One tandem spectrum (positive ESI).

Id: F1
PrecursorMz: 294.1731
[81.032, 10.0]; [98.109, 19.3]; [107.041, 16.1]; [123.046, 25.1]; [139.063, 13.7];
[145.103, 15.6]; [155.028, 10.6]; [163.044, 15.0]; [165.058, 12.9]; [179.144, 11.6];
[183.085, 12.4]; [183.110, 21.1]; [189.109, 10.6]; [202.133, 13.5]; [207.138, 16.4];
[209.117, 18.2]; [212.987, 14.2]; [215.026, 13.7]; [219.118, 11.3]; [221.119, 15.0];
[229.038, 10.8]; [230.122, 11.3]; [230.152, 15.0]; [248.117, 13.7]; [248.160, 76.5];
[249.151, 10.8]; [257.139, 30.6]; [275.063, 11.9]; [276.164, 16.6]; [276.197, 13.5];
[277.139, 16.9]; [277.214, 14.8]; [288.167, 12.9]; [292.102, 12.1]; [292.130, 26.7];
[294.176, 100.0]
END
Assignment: Losses from the precursor: H2O to 276.164, CH3NO to 249.151. Formula: undetermined. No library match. RT 2.8 min.

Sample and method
Species: Homo sapiens
Mass spectrometer: maXis
Study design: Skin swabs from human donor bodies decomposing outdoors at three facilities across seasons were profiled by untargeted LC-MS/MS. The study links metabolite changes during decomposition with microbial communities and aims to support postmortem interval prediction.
Material: skin swab
Method: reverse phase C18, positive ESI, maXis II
Treatment: decomposition of donor body outdoors
Extract: 80% methanol
Clinical group: deceased
Study: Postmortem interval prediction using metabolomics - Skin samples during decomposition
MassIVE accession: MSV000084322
